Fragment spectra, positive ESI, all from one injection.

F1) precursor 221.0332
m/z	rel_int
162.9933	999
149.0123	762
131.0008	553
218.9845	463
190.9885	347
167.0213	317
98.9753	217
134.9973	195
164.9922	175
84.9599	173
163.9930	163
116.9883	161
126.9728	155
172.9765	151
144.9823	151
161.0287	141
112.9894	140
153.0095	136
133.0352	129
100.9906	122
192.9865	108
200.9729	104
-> Reads as calcium adduct ion (CaC7H12NO3Na+). Observed at 13 s.

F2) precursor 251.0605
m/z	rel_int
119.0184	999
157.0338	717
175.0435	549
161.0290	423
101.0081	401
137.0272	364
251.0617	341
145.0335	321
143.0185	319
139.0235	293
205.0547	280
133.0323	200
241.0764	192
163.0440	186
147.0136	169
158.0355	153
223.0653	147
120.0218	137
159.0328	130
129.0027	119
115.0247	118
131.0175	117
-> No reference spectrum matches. No formula scored well. Precursor loses CO to 223.0653, CH2O2 to 205.0547, C5H8O4 to 119.0184. Observed at 14 s.

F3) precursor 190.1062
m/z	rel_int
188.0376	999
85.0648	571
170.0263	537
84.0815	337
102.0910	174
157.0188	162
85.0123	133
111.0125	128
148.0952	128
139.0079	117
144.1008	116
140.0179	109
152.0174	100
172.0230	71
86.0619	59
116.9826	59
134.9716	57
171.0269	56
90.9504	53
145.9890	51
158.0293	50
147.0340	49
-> Peaks explained: 85.0648 C5H9O+, 84.0815 C5H10N+. Composition C8H16NO4+; not identified further. Some main peaks are unassigned, so the spectrum may be mixed. Observed at 29 s.

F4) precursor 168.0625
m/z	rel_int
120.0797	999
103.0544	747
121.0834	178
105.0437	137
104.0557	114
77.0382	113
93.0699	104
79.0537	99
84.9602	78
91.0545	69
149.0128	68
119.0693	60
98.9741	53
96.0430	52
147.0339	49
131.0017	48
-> Composition C6H11NNaO3+; not identified further. Another ion of the same compound would help confirm this. Some main peaks are unassigned, so the spectrum may be mixed. Observed at 32 s.

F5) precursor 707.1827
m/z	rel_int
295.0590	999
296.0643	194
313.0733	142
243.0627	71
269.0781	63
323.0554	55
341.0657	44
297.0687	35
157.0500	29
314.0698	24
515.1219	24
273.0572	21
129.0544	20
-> Fragments: 341.0657 C18H13O7+, 323.0554 C18H11O6+, 313.0733 C10H17O11+, 295.0590 C17H11O5+, 269.0781 C16H13O4+, 243.0627 C14H11O4+. Ion formula probably C32H35O18+. Observed at 49 s.

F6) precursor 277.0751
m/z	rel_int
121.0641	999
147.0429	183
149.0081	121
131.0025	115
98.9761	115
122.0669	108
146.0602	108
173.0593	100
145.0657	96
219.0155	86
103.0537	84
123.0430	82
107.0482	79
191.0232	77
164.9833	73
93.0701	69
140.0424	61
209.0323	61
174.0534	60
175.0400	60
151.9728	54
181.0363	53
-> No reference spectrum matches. Formula candidates: C12H13N4O2S+, score 0.52. The first would be C12H12N4O2S as [M+H]+. Under C12H13N4O2S+: assigned ions: 147.0429 C9H7O2+, 146.0602 C9H8NO+, 123.0430 C7H7O2+, 121.0641 C8H9O+, 107.0482 C7H7O+, 103.0537 C8H7+. Observed at 75 s.

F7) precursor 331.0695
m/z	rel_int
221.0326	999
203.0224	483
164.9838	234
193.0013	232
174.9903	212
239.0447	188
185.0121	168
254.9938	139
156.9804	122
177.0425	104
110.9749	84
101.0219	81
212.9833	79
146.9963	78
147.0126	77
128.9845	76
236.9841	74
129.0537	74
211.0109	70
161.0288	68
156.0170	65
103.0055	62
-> Likely metal adduct ion. Observed at 95 s.

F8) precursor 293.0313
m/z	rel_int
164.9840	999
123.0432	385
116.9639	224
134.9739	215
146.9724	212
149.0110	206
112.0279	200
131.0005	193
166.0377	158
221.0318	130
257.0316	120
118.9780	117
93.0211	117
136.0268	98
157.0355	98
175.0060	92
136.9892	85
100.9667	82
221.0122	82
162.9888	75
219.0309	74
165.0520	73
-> Likely metal adduct ion. Observed at 97 s.

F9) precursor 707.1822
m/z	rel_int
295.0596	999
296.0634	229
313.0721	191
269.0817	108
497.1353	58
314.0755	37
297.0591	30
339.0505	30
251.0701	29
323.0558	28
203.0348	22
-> Fragment formulas: 295.0596 C17H11O5+, 269.0817 C16H13O4+. Tentatively O=C(OC1CC(O)(C(=O)O)CC(O)C1O)C1=Cc2cc(O)c(O)cc2C(c2ccc(O)c(O)c2)C1C(=O)OC1CC(O)(C(=O)O)CC(O)C1O (C32H34O18, [M+H]+). Observed at 109 s.
Candidates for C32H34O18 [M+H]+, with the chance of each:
  O=C(OC1CC(O)(C(=O)O)CC(O)C1O)C1=Cc2cc(O)c(O)cc2C(c2ccc(O)c(O)c2)C1C(=O)OC1CC(O)(C(=O)O)CC(O)C1O, p=0.50
  O=C(C=Cc1cc(O)c2c(c1)C(c1ccc(O)c(O)c1)C(C(=O)OC1CC(O)(C(=O)O)CC(O)C1O)O2)OC1CC(O)(C(=O)O)CC(O)C1O, p=0.04
  O=C(C=Cc1ccc(O)c2c1C(C(=O)OC1CC(O)(C(=O)O)CC(O)C1O)C(c1ccc(O)c(O)c1)O2)OC1CC(O)(C(=O)O)CC(O)C1O, p=0.04
  O=C(C=Cc1cc(O)c2c(c1)C(C(=O)OC1CC(O)(C(=O)O)CC(O)C1O)C(c1ccc(O)c(O)c1)O2)OC1CC(O)(C(=O)O)CC(O)C1O, p=0.03
  something else, p=0.39

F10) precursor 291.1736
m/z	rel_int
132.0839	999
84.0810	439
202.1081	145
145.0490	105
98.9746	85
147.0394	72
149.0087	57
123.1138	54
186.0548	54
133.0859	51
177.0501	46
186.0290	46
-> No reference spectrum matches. Formula candidates: C13H27N2O3S+, score 0.13. By mass alone: 84.0810 C5H10N+. Possible markers: 84.0810 (lysine or pipecolate immonium). Observed at 149 s.

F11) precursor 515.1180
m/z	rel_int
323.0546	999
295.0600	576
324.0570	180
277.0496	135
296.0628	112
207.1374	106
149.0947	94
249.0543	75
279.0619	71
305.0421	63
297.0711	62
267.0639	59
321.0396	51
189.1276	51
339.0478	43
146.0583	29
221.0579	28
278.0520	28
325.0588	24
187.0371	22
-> Assigned ions: 323.0546 C18H11O6+, 295.0600 C17H11O5+, 277.0496 C17H9O4+, 267.0639 C16H11O4+, 249.0543 C16H9O3+, 149.0947 C10H13O+. C25H23O12+; most likely C25H22O12 as [M+H]+. No structure assigned. Observed at 177 s.

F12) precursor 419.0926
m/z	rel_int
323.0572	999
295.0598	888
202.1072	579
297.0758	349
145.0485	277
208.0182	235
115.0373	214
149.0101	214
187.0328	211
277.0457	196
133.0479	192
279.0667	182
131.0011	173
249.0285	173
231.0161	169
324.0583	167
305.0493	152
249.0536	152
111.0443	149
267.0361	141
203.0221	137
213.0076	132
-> Likely metal adduct ion. Observed at 178 s.

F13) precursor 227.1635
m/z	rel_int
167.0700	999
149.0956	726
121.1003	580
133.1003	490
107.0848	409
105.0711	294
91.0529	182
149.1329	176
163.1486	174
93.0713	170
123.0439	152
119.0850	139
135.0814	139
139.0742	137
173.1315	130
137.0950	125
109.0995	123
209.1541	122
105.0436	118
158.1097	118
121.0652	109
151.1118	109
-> Assigned ions: 149.0956 C10H13O+, 133.1003 C10H13+, 121.1003 C9H13+, 107.0848 C8H11+. Composition C13H23O3+; not identified further. May be an in-source fragment. Observed at 183 s.

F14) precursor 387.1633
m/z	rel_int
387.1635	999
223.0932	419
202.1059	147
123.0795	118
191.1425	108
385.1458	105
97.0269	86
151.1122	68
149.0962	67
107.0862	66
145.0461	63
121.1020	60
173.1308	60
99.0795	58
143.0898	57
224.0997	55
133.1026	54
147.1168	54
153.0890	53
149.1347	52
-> C16H28NaO9+; most likely C16H28O9 as [M+Na]+. No structure assigned. Another ion of the same compound would help confirm this. Observed at 196 s.

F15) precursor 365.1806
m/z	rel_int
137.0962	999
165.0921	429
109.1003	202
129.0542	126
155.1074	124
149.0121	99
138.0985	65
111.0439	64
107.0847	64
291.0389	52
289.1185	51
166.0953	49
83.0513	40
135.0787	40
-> Fragments: 137.0962 C9H13O+, 109.1003 C8H13+. C16H29O9+; most likely C16H28O9 as [M+H]+. No structure assigned. Observed at 197 s.
Candidates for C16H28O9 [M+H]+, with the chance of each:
  CC(=CCCC(C)CC(=O)O)C(=O)OCC(O)C(O)C(O)C(O)CO (in silico), p=0.12
  something else, p=0.88

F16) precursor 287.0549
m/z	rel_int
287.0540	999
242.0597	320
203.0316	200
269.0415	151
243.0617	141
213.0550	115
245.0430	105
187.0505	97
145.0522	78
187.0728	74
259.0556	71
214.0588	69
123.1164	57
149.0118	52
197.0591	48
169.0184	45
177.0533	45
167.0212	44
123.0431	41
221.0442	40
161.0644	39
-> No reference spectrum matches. No formula scored well. Precursor loses C2H2O to 245.0430, C2H2O3 to 213.0550. Observed at 206 s.

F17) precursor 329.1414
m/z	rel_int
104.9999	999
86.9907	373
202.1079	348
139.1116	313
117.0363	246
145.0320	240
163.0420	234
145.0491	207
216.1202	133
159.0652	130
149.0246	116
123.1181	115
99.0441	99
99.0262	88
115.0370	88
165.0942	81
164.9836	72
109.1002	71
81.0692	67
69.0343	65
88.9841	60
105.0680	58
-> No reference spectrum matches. No formula scored well. By mass alone: 109.1002 C8H13+, 81.0692 C6H9+, 69.0343 C4H5O+. Observed at 209 s.

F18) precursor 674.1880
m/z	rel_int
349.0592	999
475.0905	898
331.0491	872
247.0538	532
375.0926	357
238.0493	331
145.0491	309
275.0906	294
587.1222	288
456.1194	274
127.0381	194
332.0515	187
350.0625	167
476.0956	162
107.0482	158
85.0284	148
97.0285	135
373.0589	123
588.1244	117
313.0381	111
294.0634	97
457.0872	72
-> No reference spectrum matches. Formula candidates: C35H32NO13+, score 0.10. By mass alone: 85.0284 C4H5O2+. Observed at 220 s.

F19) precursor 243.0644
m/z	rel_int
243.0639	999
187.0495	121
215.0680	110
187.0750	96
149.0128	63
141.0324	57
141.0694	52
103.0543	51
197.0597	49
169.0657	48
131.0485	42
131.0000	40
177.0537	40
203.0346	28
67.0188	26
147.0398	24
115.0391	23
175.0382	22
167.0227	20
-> Fragment formulas: 215.0680 C13H11O3+, 187.0750 C12H11O2+. C14H11O4+; most likely C14H10O4 as [M+H]+. No structure assigned. Observed at 244 s.

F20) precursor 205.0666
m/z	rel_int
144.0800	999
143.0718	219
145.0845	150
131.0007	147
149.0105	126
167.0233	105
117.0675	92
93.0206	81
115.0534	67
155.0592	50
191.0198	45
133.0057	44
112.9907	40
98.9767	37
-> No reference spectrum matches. No formula scored well. By mass alone: 144.0800 C10H10N+, 115.0534 C9H7+. Observed at 291 s.

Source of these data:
Source given for the study: food metagenome
Acquired on: maXis
Time: day 12 of fermentation
Method: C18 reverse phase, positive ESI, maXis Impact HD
Strain: apple variety Fuji
Extract: methanol
Material: supernatant from fermenting juice
Latitude and longitude as deposited: 33.07 N, 116.59 W
Data set: GFOP - Food - Plate1-26;28
Repository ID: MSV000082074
